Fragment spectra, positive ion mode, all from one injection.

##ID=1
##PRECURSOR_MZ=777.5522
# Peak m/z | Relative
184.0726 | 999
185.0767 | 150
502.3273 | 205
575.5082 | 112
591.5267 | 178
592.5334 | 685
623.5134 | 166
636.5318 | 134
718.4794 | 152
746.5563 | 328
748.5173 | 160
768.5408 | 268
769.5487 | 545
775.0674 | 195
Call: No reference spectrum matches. Formula: undetermined. Mass differences fit C3H9N to 718.4794, C2H8NO4P to 636.5318. It comes off at 375 s.

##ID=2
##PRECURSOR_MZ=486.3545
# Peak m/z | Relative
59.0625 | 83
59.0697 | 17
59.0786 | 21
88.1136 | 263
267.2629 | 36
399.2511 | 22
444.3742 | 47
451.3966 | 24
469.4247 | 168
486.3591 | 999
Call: Best ion formula, uncertain: C28H49NNaO4+. This ion alone may not settle the call. It comes off at 334 s.

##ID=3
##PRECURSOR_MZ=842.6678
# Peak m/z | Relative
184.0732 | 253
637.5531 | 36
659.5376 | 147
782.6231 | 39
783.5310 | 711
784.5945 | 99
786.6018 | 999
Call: Likely formula C48H92NO8P ([M+H]+, ion C48H93NO8P+). This scan alone may not settle the call. (p = 0.74). It comes off at 421 s.
Assigned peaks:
  m/z 786.6018 C44H85NO8P+ (C4H8 lost)
  m/z 659.5376 C38H76O6P+
  m/z 184.0732 C5H15NO4P+

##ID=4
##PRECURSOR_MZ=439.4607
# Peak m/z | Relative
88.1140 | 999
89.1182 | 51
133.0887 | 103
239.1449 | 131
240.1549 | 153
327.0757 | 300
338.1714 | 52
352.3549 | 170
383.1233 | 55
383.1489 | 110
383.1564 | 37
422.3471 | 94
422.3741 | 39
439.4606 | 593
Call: Best ion formula, uncertain: C28H59N2O+. This scan alone may not settle the call. It comes off at 336 s.

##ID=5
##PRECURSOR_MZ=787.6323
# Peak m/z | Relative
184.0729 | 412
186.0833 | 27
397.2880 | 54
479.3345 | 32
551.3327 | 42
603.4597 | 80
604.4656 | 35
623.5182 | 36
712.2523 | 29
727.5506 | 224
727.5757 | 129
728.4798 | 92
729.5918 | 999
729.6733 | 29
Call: Likely the lipid SM 39:2;O3 (C44H87N2O7P, [M+H]+). (p = 0.70). It comes off at 360 s.
Assigned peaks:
  m/z 729.5918 C41H82N2O6P+ (C3H6O lost)
  m/z 727.5757 C41H80N2O6P+ (C3H8O lost)
  m/z 184.0729 C5H15NO4P+

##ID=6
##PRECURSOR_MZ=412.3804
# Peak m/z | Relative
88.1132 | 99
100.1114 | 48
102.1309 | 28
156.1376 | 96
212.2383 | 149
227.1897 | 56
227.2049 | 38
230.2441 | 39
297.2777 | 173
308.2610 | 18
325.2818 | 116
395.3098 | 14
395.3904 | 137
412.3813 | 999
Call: Likely formula C25H49NO3 ([M+H]+, ion C25H50NO3+). This scan alone may not settle the call. (p = 0.74). It comes off at 334 s.
Possible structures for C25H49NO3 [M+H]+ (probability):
  2-(octadecanoylamino)heptanoic acid, CCCCCCCCCCCCCCCCCC(=O)NC(CCCCC)C(=O)O 37%
  something else 63%
Assigned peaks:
  m/z 412.3813 C25H50NO3+ precursor
  m/z 297.2777 C19H37O2+
  m/z 212.2383 C14H30N+
  m/z 156.1376 C9H18NO+
  m/z 100.1114 C6H14N+
  m/z 88.1132 C5H14N+

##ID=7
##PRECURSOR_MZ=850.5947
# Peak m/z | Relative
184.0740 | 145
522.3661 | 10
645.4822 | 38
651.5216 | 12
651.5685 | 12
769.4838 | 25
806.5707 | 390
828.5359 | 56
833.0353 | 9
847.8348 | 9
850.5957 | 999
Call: Likely formula C48H84NO9P ([M+H]+, ion C48H85NO9P+). (p = 0.81). It comes off at 361 s.
Assigned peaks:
  m/z 850.5957 C48H85NO9P+ precursor
  m/z 806.5707 C46H81NO8P+ (C2H4O lost)
  m/z 645.4822 C36H70O7P+
  m/z 184.0740 C5H15NO4P+

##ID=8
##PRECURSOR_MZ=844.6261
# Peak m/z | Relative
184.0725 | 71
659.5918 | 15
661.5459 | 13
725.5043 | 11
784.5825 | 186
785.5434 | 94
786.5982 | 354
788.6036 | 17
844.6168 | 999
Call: Best ion formula, uncertain: C48H88NNaO7P+. This scan alone may not settle the call. (p = 0.51). It comes off at 424 s.
Assigned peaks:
  m/z 844.6168 C48H88NNaO7P+ precursor
  m/z 785.5434 C45H79NaO7P+ (C3H9N lost)

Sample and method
Organism or sample type: Homo sapiens
Material: plasma
Method: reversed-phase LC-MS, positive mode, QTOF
Clinical group: healthy control
Treatment: peak exercise
Project: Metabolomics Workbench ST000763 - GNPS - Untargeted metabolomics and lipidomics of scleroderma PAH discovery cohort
